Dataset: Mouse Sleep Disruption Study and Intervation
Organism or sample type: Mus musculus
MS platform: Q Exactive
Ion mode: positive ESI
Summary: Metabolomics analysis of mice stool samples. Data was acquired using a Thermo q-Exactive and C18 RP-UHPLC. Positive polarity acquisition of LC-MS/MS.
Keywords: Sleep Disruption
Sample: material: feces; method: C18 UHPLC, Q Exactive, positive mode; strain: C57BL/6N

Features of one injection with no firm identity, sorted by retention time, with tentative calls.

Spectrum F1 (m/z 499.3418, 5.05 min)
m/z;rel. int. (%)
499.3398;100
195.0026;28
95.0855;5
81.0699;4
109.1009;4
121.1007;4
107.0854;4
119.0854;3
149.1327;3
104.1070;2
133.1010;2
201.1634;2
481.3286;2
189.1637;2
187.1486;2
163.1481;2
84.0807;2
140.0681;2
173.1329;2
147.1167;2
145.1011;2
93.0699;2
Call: Ion formula probably C31H47O5+. This scan alone may not settle the call.

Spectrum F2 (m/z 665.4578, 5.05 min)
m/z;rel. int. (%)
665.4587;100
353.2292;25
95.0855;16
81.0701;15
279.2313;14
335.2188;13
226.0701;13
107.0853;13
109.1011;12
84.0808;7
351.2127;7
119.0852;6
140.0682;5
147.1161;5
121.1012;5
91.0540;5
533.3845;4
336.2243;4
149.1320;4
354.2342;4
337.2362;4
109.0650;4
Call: Fragments with one fitting formula: 149.1320 C11H17+, 147.1161 C11H15+, 119.0852 C9H11+, 109.1011 C8H13+, 109.0650 C7H9O+, 107.0853 C8H11+, 95.0855 C7H11+, 91.0540 C7H7+, 84.0808 C5H10N+, 81.0701 C6H9+. Often a marker: 91.0540 (benzyl or tropylium), 84.0808 (lysine or pipecolate immonium); isomers are possible.

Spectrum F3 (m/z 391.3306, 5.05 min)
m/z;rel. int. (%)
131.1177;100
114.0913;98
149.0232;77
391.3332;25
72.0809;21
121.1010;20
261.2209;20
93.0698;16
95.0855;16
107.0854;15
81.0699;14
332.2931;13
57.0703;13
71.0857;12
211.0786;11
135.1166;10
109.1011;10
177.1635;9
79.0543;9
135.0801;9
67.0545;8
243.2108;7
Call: C24H43N2O2+; most likely C24H42N2O2 as [M+H]+. No structure assigned. (p = 0.90).
Assigned peaks: 57.0703 C4H9+ | 67.0545 C5H7+ | 71.0857 C5H11+ | 72.0809 C4H10N+ | 79.0543 C6H7+ | 81.0699 C6H9+ | 93.0698 C7H9+ | 95.0855 C7H11+ | 107.0854 C8H11+ | 109.1011 C8H13+ | 114.0913 C6H12NO+ | 131.1177 C6H15N2O+ | 135.0801 C9H11O+ | 135.1166 C10H15+ | 177.1635 C13H21+ | 243.2108 C18H27+ | 261.2209 C18H29O+ | 332.2931 C22H38NO+ loss of C2H5NO | 391.3332 C24H43N2O2+ (precursor)

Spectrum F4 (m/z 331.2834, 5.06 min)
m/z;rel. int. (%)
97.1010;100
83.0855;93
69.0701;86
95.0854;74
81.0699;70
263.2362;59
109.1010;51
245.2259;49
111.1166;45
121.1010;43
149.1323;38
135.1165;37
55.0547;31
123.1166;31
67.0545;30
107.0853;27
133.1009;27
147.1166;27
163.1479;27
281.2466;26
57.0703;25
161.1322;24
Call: Tentatively methyl 10,18-dihydroxyoctadecanoate, COC(=O)CCCCCCCCC(O)CCCCCCCCO or a related isomer (C19H38O4, [M+H]+). Class: Fatty Acyls. (p = 0.51).
Possible structures for C19H38O4 [M+H]+ (probability): methyl 9,18-dihydroxyoctadecanoate, COC(=O)CCCCCCCC(O)CCCCCCCCCO: 0.18 | methyl 10,18-dihydroxyoctadecanoate, COC(=O)CCCCCCCCC(O)CCCCCCCCO: 0.16 | methyl 9,10-dihydroxyoctadecanoate, CCCCCCCCC(O)C(O)CCCCCCCC(=O)OC: 0.04 | something else: 0.62
Assigned peaks: 55.0547 C4H7+ | 57.0703 C4H9+ | 67.0545 C5H7+ | 69.0701 C5H9+ | 81.0699 C6H9+ | 83.0855 C6H11+ | 95.0854 C7H11+ | 97.1010 C7H13+ | 107.0853 C8H11+ | 109.1010 C8H13+ | 111.1166 C8H15+ | 123.1166 C9H15+ | 133.1009 C10H13+ | 135.1165 C10H15+ | 147.1166 C11H15+ | 149.1323 C11H17+ | 161.1322 C12H17+ | 163.1479 C12H19+ | 245.2259 C18H29+ loss of CH10O4 | 263.2362 C18H31O+ loss of CH8O3 | 281.2466 C18H33O2+ loss of CH6O2

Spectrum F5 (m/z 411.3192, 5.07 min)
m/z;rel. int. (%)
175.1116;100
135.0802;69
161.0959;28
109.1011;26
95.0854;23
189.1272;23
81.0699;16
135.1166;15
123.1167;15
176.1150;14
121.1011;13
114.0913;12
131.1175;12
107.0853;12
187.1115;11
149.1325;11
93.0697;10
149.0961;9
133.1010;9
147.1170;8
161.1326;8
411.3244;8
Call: Fragments with one fitting formula: 161.1326 C12H17+, 149.1325 C11H17+, 147.1170 C11H15+, 135.1166 C10H15+, 133.1010 C10H13+, 123.1167 C9H15+, 109.1011 C8H13+, 107.0853 C8H11+, 95.0854 C7H11+, 93.0697 C7H9+, 81.0699 C6H9+. Ranked ion formulas (unconfirmed): C23H43N2O4+ (score 0.28, explains 100%).

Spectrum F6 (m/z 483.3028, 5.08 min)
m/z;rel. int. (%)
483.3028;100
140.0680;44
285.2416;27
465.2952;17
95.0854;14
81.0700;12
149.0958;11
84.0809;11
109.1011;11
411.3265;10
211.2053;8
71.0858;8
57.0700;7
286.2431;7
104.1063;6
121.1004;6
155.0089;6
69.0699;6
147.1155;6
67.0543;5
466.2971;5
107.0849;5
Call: Fragments with one fitting formula: 109.1011 C8H13+, 107.0849 C8H11+, 104.1063 C5H14NO+, 95.0854 C7H11+, 84.0809 C5H10N+, 81.0700 C6H9+, 71.0858 C5H11+, 69.0699 C5H9+, 67.0543 C5H7+, 57.0700 C4H9+. Often a marker: 84.0809 (lysine or pipecolate immonium); isomers are possible. Ranked ion formulas (unconfirmed): C23H44N2NaO7+ (score 0.11, explains 84%).

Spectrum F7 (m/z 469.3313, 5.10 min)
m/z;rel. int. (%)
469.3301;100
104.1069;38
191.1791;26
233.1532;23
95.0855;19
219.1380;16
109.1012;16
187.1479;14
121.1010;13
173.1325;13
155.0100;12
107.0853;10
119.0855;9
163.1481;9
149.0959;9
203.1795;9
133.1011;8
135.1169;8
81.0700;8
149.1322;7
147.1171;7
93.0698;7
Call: Fragments with one fitting formula: 173.1325 C13H17+, 163.1481 C12H19+, 149.1322 C11H17+, 147.1171 C11H15+, 135.1169 C10H15+, 133.1011 C10H13+, 119.0855 C9H11+, 109.1012 C8H13+, 107.0853 C8H11+, 104.1069 C5H14NO+, 95.0855 C7H11+, 93.0698 C7H9+, 81.0700 C6H9+. Often a marker: 104.1069 (choline); isomers are possible.

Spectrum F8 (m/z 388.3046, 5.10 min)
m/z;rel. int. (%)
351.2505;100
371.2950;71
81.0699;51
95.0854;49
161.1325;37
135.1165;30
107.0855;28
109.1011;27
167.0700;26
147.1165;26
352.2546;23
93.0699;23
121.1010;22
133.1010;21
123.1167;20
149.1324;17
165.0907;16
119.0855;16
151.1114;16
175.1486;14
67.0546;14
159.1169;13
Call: Ion formula probably C21H42NO5+. This ion alone may not settle the call. (p = 0.79).
Assigned peaks: 67.0546 C5H7+ | 81.0699 C6H9+ | 93.0699 C7H9+ | 95.0854 C7H11+ | 107.0855 C8H11+ | 109.1011 C8H13+ | 119.0855 C9H11+ | 123.1167 C9H15+ | 133.1010 C10H13+ | 135.1165 C10H15+ | 147.1165 C11H15+ | 149.1324 C11H17+ | 151.1114 C10H15O+ | 159.1169 C12H15+ | 161.1325 C12H17+ | 165.0907 C10H13O2+ | 167.0700 C9H11O3+ | 175.1486 C13H19+

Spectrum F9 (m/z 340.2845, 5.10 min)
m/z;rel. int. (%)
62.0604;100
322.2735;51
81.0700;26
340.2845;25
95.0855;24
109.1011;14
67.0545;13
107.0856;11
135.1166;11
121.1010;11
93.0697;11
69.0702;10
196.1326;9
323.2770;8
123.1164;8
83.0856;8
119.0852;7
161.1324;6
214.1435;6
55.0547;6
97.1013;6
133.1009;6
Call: C20H38NO3+; most likely C20H37NO3 as [M+H]+. No structure assigned. (p = 0.90).
Assigned peaks: 55.0547 C4H7+ | 62.0604 C2H8NO+ | 67.0545 C5H7+ | 69.0702 C5H9+ | 81.0700 C6H9+ | 83.0856 C6H11+ | 93.0697 C7H9+ | 95.0855 C7H11+ | 97.1013 C7H13+ | 107.0856 C8H11+ | 109.1011 C8H13+ | 119.0852 C9H11+ | 123.1164 C9H15+ | 133.1009 C10H13+ | 135.1166 C10H15+ | 161.1324 C12H17+ | 196.1326 C11H18NO2+ | 214.1435 C11H20NO3+ | 322.2735 C20H36NO2+ loss of H2O | 340.2845 C20H38NO3+ (precursor)

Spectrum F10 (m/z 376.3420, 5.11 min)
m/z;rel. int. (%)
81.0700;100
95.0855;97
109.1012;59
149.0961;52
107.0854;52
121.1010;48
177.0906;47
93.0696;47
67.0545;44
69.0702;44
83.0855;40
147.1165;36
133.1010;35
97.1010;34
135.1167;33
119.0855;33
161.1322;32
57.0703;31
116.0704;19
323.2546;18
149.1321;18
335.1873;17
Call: C21H46NO4+; most likely C21H42O4 as [M+NH4]+. No structure assigned. This scan alone may not settle the call. (p = 0.85).
Assigned peaks: 57.0703 C4H9+ | 67.0545 C5H7+ | 69.0702 C5H9+ | 81.0700 C6H9+ | 83.0855 C6H11+ | 93.0696 C7H9+ | 95.0855 C7H11+ | 97.1010 C7H13+ | 107.0854 C8H11+ | 109.1012 C8H13+ | 119.0855 C9H11+ | 133.1010 C10H13+ | 135.1167 C10H15+ | 147.1165 C11H15+ | 149.0961 C10H13O+ | 149.1321 C11H17+ | 161.1322 C12H17+

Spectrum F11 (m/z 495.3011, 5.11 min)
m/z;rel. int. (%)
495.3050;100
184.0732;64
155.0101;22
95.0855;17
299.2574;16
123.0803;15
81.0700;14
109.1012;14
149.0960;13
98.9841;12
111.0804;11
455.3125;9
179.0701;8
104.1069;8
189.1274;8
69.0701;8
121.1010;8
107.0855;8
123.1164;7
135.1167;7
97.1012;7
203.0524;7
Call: Fragments with one fitting formula: 135.1167 C10H15+, 123.1164 C9H15+, 109.1012 C8H13+, 107.0855 C8H11+, 104.1069 C5H14NO+, 97.1012 C7H13+, 95.0855 C7H11+, 81.0700 C6H9+, 69.0701 C5H9+.

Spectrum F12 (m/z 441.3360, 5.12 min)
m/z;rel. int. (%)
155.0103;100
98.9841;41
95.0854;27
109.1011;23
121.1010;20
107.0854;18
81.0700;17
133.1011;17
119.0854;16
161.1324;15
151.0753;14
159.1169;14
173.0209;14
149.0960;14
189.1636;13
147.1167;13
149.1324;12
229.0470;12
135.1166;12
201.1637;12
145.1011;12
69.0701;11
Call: Ion formula C29H45O3+; adduct and structure open. This scan alone may not settle the call. (p = 0.96).
Assigned peaks: 69.0701 C5H9+ | 81.0700 C6H9+ | 95.0854 C7H11+ | 107.0854 C8H11+ | 109.1011 C8H13+ | 119.0854 C9H11+ | 133.1011 C10H13+ | 135.1166 C10H15+ | 145.1011 C11H13+ | 147.1167 C11H15+ | 149.0960 C10H13O+ | 149.1324 C11H17+ | 151.0753 C9H11O2+ | 159.1169 C12H15+ | 161.1324 C12H17+ | 189.1636 C14H21+ | 201.1637 C15H21+

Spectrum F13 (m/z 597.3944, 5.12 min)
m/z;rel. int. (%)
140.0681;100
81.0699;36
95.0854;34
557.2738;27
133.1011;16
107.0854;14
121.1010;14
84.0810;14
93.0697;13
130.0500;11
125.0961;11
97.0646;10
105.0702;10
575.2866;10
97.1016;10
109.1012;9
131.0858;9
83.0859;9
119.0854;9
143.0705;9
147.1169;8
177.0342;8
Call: Fragments with one fitting formula: 147.1169 C11H15+, 143.0705 C7H11O3+, 133.1011 C10H13+, 131.0858 C10H11+, 130.0500 C5H8NO3+, 119.0854 C9H11+, 109.1012 C8H13+, 107.0854 C8H11+, 105.0702 C8H9+, 97.1016 C7H13+, 95.0854 C7H11+, 93.0697 C7H9+, 84.0810 C5H10N+, 83.0859 C6H11+, 81.0699 C6H9+.

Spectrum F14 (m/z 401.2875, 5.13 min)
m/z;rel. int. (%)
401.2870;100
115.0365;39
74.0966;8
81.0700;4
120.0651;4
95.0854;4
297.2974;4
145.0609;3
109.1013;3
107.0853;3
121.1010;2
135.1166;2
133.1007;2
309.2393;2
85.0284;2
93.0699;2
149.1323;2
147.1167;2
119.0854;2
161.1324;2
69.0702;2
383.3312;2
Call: Ion formula probably C20H42NaO6+. This scan alone may not settle the call. (p = 0.70).
Assigned peaks: 69.0702 C5H9+ | 81.0700 C6H9+ | 85.0284 C4H5O2+ | 93.0699 C7H9+ | 95.0854 C7H11+ | 107.0853 C8H11+ | 109.1013 C8H13+ | 115.0365 C3H8NaO3+ | 119.0854 C9H11+ | 133.1007 C10H13+ | 135.1166 C10H15+ | 147.1167 C11H15+ | 149.1323 C11H17+ | 161.1324 C12H17+ | 309.2393 C17H34NaO3+ loss of C3H8O3 | 401.2870 C20H42NaO6+ (precursor)

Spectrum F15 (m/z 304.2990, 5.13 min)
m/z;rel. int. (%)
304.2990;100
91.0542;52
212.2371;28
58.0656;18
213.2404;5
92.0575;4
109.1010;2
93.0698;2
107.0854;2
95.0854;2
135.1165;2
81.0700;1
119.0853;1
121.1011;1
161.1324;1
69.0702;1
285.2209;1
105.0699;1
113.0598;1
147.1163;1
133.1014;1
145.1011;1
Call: [M]+ of C21H38N; probably Benzododecinium, CCCCCCCCCCCC[N+](C)(C)Cc1ccccc1 or a near isomer. (p = 0.81).
Possible structures for C21H38N [M]+ (probability): Benzododecinium, CCCCCCCCCCCC[N+](C)(C)Cc1ccccc1: 0.81 | something else: 0.19
Assigned peaks: 58.0656 C3H8N+ | 91.0542 C7H7+ | 109.1010 C8H13+ | 212.2371 C14H30N+ loss of C7H8 | 304.2990 C21H38N+ (precursor)

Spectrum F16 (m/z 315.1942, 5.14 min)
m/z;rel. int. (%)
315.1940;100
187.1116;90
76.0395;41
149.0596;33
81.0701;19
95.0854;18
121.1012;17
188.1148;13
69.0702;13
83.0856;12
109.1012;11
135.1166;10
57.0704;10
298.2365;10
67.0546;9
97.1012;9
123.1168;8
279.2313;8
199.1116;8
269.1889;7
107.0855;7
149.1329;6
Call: Tentatively CC(C)c1ccc2c(c1)C(=O)CC1C(C)(C(=O)O)CCCC21C or a related isomer (C20H26O3, [M+H]+). (p = 0.50).
Possible structures for C20H26O3 [M+H]+ (probability): CC(C)c1ccc2c(c1)C(=O)CC1C(C)(C(=O)O)CCCC21C: 0.15 | CC(C)c1ccc2c(c1)C(=O)CC1C(C)(OC=O)CCCC21C: 0.05 | something else: 0.80
Assigned peaks: 57.0704 C4H9+ | 67.0546 C5H7+ | 69.0702 C5H9+ | 81.0701 C6H9+ | 83.0856 C6H11+ | 95.0854 C7H11+ | 97.1012 C7H13+ | 107.0855 C8H11+ | 109.1012 C8H13+ | 123.1168 C9H15+ | 135.1166 C10H15+ | 149.0596 C9H9O2+ | 149.1329 C11H17+ | 187.1116 C13H15O+ | 199.1116 C14H15O+ | 269.1889 C19H25O+ loss of CH2O2 | 315.1940 C20H27O3+ (precursor)

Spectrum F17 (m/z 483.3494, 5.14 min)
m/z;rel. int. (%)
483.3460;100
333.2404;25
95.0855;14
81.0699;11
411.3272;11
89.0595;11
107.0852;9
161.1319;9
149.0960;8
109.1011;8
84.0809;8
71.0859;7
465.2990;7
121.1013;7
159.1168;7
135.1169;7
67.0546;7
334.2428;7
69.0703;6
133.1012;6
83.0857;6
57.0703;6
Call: Fragments with one fitting formula: 161.1319 C12H17+, 159.1168 C12H15+, 135.1169 C10H15+, 133.1012 C10H13+, 109.1011 C8H13+, 107.0852 C8H11+, 95.0855 C7H11+, 89.0595 C4H9O2+, 84.0809 C5H10N+, 83.0857 C6H11+, 81.0699 C6H9+, 71.0859 C5H11+, 69.0703 C5H9+, 67.0546 C5H7+, 57.0703 C4H9+. Often a marker: 89.0595 (polyethylene glycol unit), 84.0809 (lysine or pipecolate immonium); isomers are possible.

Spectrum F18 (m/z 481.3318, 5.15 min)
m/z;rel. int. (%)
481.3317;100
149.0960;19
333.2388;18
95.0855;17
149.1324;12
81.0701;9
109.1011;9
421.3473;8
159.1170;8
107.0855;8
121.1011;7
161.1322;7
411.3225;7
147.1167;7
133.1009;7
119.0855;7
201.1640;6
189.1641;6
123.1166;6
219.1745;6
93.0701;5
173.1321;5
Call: Fragments with one fitting formula: 173.1321 C13H17+, 161.1322 C12H17+, 159.1170 C12H15+, 149.1324 C11H17+, 147.1167 C11H15+, 133.1009 C10H13+, 123.1166 C9H15+, 119.0855 C9H11+, 109.1011 C8H13+, 107.0855 C8H11+, 95.0855 C7H11+, 93.0701 C7H9+, 81.0701 C6H9+.

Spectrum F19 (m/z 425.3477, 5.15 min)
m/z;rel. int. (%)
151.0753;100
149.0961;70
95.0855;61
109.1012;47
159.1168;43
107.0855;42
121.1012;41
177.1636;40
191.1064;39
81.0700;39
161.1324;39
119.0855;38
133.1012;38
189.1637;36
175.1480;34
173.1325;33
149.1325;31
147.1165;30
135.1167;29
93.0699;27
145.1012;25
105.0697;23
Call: Ranked ion formulas (unconfirmed): C23H45N4O3+ (score 0.82, explains 100%). Top candidate: [M+H]+ of C23H44N4O3. If C23H45N4O3+: peaks explained: 191.1064 C12H15O2+, 189.1637 C14H21+, 177.1636 C13H21+, 175.1480 C13H19+, 173.1325 C13H17+, 161.1324 C12H17+, 159.1168 C12H15+, 151.0753 C9H11O2+, 149.1325 C11H17+, 149.0961 C10H13O+, 147.1165 C11H15+, 145.1012 C11H13+, 135.1167 C10H15+, 133.1012 C10H13+, 119.0855 C9H11+, 109.1012 C8H13+, 107.0855 C8H11+, 105.0697 C8H9+, 95.0855 C7H11+, 93.0699 C7H9+, 81.0700 C6H9+. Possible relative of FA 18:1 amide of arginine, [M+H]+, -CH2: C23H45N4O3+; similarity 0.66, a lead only.

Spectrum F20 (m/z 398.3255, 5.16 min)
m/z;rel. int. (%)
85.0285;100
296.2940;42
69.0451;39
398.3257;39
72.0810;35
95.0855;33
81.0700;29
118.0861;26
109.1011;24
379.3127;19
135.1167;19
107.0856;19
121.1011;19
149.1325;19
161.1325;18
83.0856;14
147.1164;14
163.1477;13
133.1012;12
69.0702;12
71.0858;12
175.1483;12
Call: Ion formula probably C23H44NO4+. (p = 0.86).
Assigned peaks: 69.0702 C5H9+ | 71.0858 C5H11+ | 72.0810 C4H10N+ | 81.0700 C6H9+ | 83.0856 C6H11+ | 85.0285 C4H5O2+ | 95.0855 C7H11+ | 107.0856 C8H11+ | 109.1011 C8H13+ | 118.0861 C5H12NO2+ | 133.1012 C10H13+ | 135.1167 C10H15+ | 147.1164 C11H15+ | 149.1325 C11H17+ | 161.1325 C12H17+ | 163.1477 C12H19+ | 175.1483 C13H19+ | 296.2940 C19H38NO+ | 398.3257 C23H44NO4+ (precursor)
